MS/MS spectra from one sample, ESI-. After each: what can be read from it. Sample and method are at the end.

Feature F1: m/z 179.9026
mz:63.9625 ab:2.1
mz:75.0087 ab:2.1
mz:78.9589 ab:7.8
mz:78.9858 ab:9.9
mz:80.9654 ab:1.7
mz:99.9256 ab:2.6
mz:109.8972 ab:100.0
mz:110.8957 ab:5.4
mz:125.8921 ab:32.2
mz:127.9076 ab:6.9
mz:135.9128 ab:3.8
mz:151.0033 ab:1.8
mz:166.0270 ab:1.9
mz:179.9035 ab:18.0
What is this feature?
Likely inorganic or metal-containing ion. (p = 0.65).

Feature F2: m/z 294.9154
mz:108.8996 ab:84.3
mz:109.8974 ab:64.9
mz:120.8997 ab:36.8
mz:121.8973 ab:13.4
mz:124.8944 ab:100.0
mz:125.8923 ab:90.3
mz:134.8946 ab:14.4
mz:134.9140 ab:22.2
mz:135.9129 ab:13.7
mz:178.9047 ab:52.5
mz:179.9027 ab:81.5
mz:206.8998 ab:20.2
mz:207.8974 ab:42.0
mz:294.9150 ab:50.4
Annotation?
Likely inorganic or metal-containing ion. (p = 0.65).

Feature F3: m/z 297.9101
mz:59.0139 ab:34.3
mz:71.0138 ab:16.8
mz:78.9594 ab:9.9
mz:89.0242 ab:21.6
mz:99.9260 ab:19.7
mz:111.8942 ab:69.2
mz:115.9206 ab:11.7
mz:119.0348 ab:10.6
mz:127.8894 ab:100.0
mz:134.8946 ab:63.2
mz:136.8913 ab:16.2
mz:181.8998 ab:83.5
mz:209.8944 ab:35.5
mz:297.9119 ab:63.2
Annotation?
Likely inorganic or metal-containing ion. (p = 0.65).

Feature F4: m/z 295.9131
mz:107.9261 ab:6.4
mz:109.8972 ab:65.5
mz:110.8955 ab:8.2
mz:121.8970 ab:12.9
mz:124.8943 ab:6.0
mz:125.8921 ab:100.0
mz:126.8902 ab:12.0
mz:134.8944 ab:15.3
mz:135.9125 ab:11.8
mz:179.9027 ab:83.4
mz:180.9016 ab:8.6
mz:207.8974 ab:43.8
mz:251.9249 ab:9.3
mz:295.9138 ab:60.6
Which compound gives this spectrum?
Likely inorganic or metal-containing ion. (p = 0.80).

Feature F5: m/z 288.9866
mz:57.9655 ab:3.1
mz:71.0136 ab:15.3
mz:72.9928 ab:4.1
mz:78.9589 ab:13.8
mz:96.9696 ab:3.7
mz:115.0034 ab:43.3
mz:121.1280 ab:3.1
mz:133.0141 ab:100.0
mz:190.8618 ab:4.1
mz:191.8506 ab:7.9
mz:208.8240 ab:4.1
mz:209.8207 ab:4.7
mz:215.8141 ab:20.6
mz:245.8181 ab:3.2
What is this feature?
Small ions: 115.0034 C4H3O4-, 71.0136 C3H3O2-. Formula candidates: C9H6ClN2O7-, score 0.17.

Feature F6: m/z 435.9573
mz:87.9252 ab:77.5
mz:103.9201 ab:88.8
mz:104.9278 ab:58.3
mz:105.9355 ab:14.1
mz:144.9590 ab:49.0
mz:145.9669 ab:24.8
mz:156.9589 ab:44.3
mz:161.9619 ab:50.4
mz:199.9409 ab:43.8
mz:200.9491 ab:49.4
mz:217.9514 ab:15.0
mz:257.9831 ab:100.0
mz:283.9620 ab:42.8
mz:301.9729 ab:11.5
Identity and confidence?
Likely inorganic or metal-containing ion. (p = 0.80).

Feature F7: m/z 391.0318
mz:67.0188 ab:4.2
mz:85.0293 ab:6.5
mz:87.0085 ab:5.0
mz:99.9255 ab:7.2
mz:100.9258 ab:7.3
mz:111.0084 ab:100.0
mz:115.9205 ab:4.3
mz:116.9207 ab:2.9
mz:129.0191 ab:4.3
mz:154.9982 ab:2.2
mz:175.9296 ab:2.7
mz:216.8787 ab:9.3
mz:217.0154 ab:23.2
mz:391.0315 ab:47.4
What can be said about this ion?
Small ions: 111.0084 C5H3O3-, 87.0085 C3H3O3-, 85.0293 C4H5O2-.

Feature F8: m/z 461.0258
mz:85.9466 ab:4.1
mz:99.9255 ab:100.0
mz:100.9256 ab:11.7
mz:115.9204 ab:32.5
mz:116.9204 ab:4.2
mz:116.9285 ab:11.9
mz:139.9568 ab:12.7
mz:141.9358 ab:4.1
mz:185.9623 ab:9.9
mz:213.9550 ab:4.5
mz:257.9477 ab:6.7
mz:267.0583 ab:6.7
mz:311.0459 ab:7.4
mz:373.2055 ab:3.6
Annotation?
Likely inorganic or metal-containing ion. (p = 0.65).
